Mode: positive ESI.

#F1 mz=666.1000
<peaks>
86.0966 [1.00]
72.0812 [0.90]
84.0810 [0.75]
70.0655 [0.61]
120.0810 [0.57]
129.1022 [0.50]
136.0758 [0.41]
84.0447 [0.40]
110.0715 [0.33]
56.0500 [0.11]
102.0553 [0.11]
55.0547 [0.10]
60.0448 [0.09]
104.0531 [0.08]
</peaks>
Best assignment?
No annotation. RT 4.9 min.

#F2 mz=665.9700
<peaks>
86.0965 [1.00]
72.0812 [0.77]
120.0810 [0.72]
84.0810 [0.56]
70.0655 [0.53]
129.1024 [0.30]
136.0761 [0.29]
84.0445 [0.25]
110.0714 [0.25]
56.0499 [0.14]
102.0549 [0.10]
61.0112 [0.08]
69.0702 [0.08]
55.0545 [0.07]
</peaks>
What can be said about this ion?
Unassigned. RT 5.0 min.

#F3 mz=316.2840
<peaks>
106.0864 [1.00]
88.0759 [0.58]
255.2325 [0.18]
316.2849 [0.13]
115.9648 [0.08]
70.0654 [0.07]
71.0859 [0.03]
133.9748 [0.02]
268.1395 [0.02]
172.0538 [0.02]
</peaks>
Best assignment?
Likely N,N-bis(2-hydroxyethyl)tetradecanamide, CCCCCCCCCCCCCC(=O)N(CCO)CCO or a close isomer (C18H37NO3, [M+H]+). Class: Fatty Acyls. Estimated probability 0.73. RT 6.3 min.
Structure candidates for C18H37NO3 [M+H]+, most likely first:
- N,N-bis(2-hydroxyethyl)tetradecanamide, CCCCCCCCCCCCCC(=O)N(CCO)CCO (0.73)
- other (0.27)
Assigned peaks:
- m/z 70.0654 C4H8N+
- m/z 88.0759 C4H10NO+
- m/z 106.0864 C4H12NO2+
- m/z 255.2325 C16H31O2+ (loss of C2H7NO)
- m/z 316.2849 C18H38NO3+ (precursor)

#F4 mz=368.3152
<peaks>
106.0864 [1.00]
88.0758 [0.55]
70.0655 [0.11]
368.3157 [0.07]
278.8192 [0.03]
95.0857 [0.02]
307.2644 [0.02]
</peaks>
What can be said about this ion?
Tentatively the lipid FA 18:2 amide of diethanolamine (C22H41NO3, [M+H]+). Estimated probability 0.70. RT 6.8 min.
Assigned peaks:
- m/z 70.0655 C4H8N+
- m/z 88.0758 C4H10NO+
- m/z 106.0864 C4H12NO2+
- m/z 368.3157 C22H42NO3+ (precursor)

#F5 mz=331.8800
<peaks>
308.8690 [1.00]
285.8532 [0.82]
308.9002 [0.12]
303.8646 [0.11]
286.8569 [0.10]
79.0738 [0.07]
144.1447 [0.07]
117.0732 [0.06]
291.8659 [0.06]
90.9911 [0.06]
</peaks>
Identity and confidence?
Likely inorganic or metal-containing ion. Estimated probability 0.80. RT 7.0 min.

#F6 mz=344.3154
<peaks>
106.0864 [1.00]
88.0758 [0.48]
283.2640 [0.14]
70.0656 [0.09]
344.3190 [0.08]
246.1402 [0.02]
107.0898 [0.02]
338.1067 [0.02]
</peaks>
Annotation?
Likely N,N-bis(2-hydroxyethyl)hexadecanamide, CCCCCCCCCCCCCCCC(=O)N(CCO)CCO or a close isomer (C20H41NO3, [M+H]+). Estimated probability 0.77. RT 7.0 min.
Structure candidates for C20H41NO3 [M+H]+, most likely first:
- N,N-bis(2-hydroxyethyl)hexadecanamide, CCCCCCCCCCCCCCCC(=O)N(CCO)CCO (0.77)
- other (0.23)
Assigned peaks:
- m/z 70.0656 C4H8N+
- m/z 88.0758 C4H10NO+
- m/z 106.0864 C4H12NO2+
- m/z 283.2640 C18H35O2+ (loss of C2H7NO)
- m/z 344.3190 C20H42NO3+ (precursor)

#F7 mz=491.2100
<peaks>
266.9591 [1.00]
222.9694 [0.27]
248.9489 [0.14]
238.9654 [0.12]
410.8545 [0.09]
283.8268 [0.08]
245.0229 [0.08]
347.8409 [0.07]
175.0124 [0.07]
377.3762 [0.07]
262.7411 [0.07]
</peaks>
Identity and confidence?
Candidate ion formulas, none certain: C20H36NaO12+ (60% of fragment height). The first would be C20H36O12 as [M+Na]+. If C20H36NaO12+: peaks explained: 266.9591 C4H4NaO12+, 248.9489 C4H2NaO11+, 238.9654 C3H4NaO11+, 222.9694 C3H4NaO10+. RT 9.0 min.

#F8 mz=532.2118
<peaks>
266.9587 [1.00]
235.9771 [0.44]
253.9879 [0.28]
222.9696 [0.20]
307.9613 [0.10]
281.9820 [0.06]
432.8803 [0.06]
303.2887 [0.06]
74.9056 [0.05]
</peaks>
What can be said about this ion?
Candidate ion formulas, none certain: C26H34N3O7S+ (82% of fragment height). RT 9.0 min.

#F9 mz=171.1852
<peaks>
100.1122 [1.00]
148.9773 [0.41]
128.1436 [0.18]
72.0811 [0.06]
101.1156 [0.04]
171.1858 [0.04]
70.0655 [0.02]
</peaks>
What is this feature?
Ion C10H23N2+, likely [M+H]+ of C10H22N2; structure open. Estimated probability 0.85. RT 11.8 min.
Assigned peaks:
- m/z 72.0811 C4H10N+ (loss of C6H13N)
- m/z 100.1122 C6H14N+ (loss of C4H9N)
- m/z 128.1436 C8H18N+ (loss of C2H5N)
- m/z 171.1858 C10H23N2+ (precursor)

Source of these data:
Mass spectrometer: Q Exactive
This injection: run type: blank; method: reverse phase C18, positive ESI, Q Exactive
Study: ABX 3D Mouse Plates 1-16
Tags: 3DMouse
